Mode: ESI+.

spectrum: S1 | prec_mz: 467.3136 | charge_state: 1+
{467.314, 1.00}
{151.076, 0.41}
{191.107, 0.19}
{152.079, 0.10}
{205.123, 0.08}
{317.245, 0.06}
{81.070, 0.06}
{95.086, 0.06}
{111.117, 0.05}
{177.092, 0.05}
Ion C28H44NaO4+, likely [M+Na]+ of C28H44O4; structure open. This scan alone may not settle the call. Observed at 5.9 min.

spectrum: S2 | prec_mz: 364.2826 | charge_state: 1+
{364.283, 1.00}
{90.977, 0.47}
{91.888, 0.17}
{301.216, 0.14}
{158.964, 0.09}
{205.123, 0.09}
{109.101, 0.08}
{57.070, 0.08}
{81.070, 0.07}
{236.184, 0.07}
Ion formula C20H39NNaO3+; adduct and structure open. Another ion of the same compound would help confirm this. Observed at 5.8 min.

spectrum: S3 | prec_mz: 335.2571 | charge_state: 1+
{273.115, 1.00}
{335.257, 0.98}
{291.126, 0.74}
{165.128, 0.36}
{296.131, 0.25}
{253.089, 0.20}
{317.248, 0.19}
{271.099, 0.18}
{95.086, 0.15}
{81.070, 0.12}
Losses from the precursor: H2O to 317.248. Low-mass fragments fit 165.128 C11H17O+, 95.086 C7H11+, 81.070 C6H9+. No formula scored well. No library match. Observed at 5.8 min.

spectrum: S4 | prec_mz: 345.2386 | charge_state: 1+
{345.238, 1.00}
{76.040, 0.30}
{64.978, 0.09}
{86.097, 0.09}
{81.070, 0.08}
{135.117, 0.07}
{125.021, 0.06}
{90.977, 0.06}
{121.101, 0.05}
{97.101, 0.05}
Low-mass fragments fit 86.097 C5H12N+, 81.070 C6H9+, 76.040 C2H6NO2+. Commonly read as 86.097 (leucine or isoleucine immonium), though other structures fit. No formula scored well. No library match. Observed at 5.8 min.

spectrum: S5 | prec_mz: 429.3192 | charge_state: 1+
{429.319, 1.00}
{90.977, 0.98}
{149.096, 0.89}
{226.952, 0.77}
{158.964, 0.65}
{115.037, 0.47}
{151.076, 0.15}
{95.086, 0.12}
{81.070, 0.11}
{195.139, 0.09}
Low-mass fragments fit 149.096 C10H13O+, 95.086 C7H11+, 81.070 C6H9+. No formula scored well. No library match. Observed at 5.8 min.

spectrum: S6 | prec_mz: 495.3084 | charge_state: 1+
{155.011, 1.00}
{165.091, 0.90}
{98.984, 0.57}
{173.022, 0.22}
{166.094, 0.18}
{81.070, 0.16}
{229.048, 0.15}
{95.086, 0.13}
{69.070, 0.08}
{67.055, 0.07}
Ion C24H48O8P+, likely [M+H]+ of C24H47O8P; structure open. Observed at 5.9 min.

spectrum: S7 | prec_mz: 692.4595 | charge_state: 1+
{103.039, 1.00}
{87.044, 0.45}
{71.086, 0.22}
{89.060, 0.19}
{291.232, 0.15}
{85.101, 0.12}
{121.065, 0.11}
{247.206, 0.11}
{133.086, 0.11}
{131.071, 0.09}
Tentatively CCCCCCCCCc1ccc(OCCOCCOCCOCCOCCOCCOCCOCCOCCOCC(=O)O)cc1 or a related isomer (C35H62O12, [M+NH4]+). Observed at 5.8 min.
Chance of each structure for C35H62O12 [M+NH4]+: 0.42 CCCCCCCCCc1ccc(OCCOCCOCCOCCOCCOCCOCCOCCOCCOCC(=O)O)cc1; 0.06 CCC(C)CCC(CC)c1ccc(OCCOCCOCCOCCOCCOCCOCCOCCOCCOCC(=O)O)cc1; 0.52 other

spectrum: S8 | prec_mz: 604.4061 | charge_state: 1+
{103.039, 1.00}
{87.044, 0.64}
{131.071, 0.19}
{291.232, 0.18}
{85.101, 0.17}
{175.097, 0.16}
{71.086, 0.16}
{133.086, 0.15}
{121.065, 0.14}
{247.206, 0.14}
Tentatively CCCCCCCCCc1ccc(OCCOCCOCCOCCOCCOCCOCCOCC(=O)O)cc1 or a related isomer (C31H54O10, [M+NH4]+). Observed at 5.9 min.
Chance of each structure for C31H54O10 [M+NH4]+: 0.39 CCCCCCCCCc1ccc(OCCOCCOCCOCCOCCOCCOCCOCC(=O)O)cc1; 0.05 CCC(C)CCC(CC)c1ccc(OCCOCCOCCOCCOCCOCCOCCOCC(=O)O)cc1; 0.03 CCCCCCC(C)(C)c1ccc(OCCOCCOCCOCCOCCOCCOCCOCC(=O)O)cc1 (in silico); 0.53 other

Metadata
Source: Homo sapiens
Mass spectrometer: Q Exactive
Run details: treatment: omnivore diet; material form: aqueous; extract: methanol-water (1:1); method: Q Exactive, C18 reverse phase, positive mode; material: feces
Dataset: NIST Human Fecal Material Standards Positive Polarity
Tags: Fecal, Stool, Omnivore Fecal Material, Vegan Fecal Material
